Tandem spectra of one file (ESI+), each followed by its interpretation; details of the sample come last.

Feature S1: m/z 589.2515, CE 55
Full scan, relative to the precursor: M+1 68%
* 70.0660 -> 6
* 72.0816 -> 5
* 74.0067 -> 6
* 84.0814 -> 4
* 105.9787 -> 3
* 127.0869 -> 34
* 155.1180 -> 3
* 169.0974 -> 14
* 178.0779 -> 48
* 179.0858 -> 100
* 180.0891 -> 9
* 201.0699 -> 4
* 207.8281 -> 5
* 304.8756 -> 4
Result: Low-mass fragments fit 127.0869 C6H11N2O+, 70.0660 C4H8N+. No confident formula. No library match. RT = 352 s

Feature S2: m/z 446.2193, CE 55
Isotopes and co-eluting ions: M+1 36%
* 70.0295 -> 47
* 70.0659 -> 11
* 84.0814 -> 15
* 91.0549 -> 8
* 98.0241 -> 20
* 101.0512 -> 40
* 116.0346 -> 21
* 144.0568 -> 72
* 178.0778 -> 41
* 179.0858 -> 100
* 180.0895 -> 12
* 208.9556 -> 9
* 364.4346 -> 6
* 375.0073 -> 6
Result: Low-mass fragments fit 144.0568 C8H6N3+, 116.0346 C4H6NO3+, 98.0241 C4H4NO2+, 91.0549 C7H7+, 84.0814 C5H10N+, 70.0659 C4H8N+, 70.0295 C3H4NO+. No confident formula. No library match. RT = 352 s

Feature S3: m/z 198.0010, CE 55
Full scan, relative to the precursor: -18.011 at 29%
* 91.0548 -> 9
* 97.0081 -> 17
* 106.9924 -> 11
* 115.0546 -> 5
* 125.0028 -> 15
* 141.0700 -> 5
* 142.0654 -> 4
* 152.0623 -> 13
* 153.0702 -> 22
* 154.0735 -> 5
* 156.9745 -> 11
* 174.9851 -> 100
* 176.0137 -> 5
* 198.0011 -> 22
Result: Probably not a sample metabolite as such: calcium adduct ion, CaC5H8N3OS+. RT = 354 s

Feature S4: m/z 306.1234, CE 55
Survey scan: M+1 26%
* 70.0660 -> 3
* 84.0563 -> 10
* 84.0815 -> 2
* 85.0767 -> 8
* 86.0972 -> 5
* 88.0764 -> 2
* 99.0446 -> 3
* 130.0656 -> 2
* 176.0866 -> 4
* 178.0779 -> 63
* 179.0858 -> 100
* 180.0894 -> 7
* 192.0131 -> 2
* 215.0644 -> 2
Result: Low-mass fragments fit 85.0767 C4H9N2+, 84.0563 C3H6N3+. Ranked ion formulas (unconfirmed): C10H20N5O4S+ 0.34. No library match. RT = 355 s

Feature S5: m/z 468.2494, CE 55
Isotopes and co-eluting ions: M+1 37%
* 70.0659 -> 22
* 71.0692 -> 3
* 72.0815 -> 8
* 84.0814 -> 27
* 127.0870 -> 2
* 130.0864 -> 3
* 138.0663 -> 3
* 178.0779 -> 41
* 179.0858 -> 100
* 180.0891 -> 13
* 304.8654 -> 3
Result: C26H34N3O5+; most likely C26H33N3O5 as [M+H]+. No structure assigned. RT = 358 s.
Peak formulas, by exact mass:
70.0659: C4H8N+
72.0815: C4H10N+
84.0814: C5H10N+
178.0779: C14H10+•
179.0858: C14H11+

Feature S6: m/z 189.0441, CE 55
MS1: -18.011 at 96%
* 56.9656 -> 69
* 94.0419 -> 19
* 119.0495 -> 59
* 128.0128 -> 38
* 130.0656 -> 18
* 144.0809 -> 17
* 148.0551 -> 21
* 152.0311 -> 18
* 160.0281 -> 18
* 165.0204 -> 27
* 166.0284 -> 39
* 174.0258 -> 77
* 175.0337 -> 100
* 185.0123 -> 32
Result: No confident formula. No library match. RT = 360 s

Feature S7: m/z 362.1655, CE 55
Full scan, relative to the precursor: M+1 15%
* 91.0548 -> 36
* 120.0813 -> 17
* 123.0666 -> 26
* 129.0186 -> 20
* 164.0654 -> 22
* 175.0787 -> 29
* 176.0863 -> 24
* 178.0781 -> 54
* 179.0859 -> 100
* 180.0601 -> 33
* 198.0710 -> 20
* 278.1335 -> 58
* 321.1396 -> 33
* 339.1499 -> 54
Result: Low-mass fragments fit 123.0666 C5H7N4+, 120.0813 C8H10N+, 91.0548 C7H7+. No confident formula. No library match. RT = 361 s

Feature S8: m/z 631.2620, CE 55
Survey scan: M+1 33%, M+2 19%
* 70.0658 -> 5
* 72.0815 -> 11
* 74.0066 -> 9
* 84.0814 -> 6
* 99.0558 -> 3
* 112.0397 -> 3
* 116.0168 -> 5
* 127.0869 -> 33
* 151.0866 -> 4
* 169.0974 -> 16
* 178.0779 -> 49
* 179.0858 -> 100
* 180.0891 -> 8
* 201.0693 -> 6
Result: Low-mass fragments fit 127.0869 C6H11N2O+, 84.0814 C5H10N+, 72.0815 C4H10N+, 70.0658 C4H8N+. No confident formula. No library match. RT = 368 s

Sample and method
Source: Bacteroides fragilis
MS platform: Thermo Q-Exactive HF
Sample metadata: strain: ATCC 25285; treatment: 13C-labelled inulin tracer; material: microbial cells; method: Fmoc-derivatization-LC-HRMS; time: 24 h
Title: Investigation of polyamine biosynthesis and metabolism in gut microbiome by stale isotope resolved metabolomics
